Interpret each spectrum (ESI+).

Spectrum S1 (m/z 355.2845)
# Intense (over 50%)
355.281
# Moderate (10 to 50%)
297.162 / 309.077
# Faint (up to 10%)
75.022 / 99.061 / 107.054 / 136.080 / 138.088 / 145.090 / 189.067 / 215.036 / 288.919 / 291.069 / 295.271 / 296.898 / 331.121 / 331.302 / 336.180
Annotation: Formula: undetermined. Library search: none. Retention time: 5.8 min.

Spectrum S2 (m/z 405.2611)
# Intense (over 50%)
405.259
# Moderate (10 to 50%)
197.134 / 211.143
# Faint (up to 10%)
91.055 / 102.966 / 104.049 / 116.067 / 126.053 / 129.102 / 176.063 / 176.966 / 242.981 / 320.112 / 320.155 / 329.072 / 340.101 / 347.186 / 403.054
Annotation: Fragments with one fitting formula: 129.102 C6H13N2O+, 104.049 C7H6N+, 91.055 C7H7+. Formula: undetermined. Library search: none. Retention time: 4.8 min.

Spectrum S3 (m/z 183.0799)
# Intense (over 50%)
105.033 [C7H5O+ (C6H6 lost)] / 183.080 [precursor]
# Faint (up to 10%)
77.038 / 86.096 / 106.038 / 109.075 / 110.095 / 111.078 / 120.084 / 123.075 / 140.071 / 140.957 / 155.118 / 160.061 / 164.039 / 164.066 / 165.133 / 169.053
Annotation: C13H11O+; most likely C13H10O as [M+H]+. No structure assigned. A better scan would help confirm this. Confidence 0.72. Retention time: 3.7 min.
Ranked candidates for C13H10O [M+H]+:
- Benzophenone, O=C(c1ccccc1)c1ccccc1, p=0.19
- Atractylodin, CC=CC#CC#CC=Cc1ccco1, p=0.03
- something else, p=0.78

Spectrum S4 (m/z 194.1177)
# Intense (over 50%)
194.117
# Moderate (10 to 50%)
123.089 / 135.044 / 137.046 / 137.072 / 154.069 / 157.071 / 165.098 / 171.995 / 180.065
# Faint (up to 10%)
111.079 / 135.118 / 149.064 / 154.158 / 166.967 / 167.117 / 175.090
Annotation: Ion formula probably C11H16NO2+. Another ion of the same compound would help confirm this. Retention time: 11.8 min.

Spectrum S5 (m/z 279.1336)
# Intense (over 50%)
136.074 [C8H10NO+ (C6H9NO3 lost)] / 149.023 [C8H5O3+ (C6H14N2O lost)]
# Moderate (10 to 50%)
83.025 / 116.069 [C5H10NO2+ (C9H9NO2 lost)] / 184.098 [C12H12N2+•] / 255.088 / 268.999 / 279.129 [precursor]
# Faint (up to 10%)
81.064 / 120.077 / 121.078 / 147.052 / 168.029 [C7H6NO4+ (C7H13N lost)] / 185.133 / 232.090 / 236.195 / 258.063 / 277.153
Annotation: [M+H]+ of C14H18N2O4; a weak lead is tyrosyl-proline, NC(Cc1ccc(O)cc1)C(=O)N1CCCC1C(=O)O or something close to it. Confidence 0.58. Retention time: 5.0 min.
Ranked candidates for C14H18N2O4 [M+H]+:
- tyrosyl-proline, NC(Cc1ccc(O)cc1)C(=O)N1CCCC1C(=O)O, p=0.19
- something else, p=0.81

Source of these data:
Source given for the study: Escherichia coli
Acquired on: maXis 4G
Medium: tryptic soy broth
Material: culture supernatant
Extract: solid-phase extraction, methanol eluate
Dataset: AMG Bloom Attack
Repository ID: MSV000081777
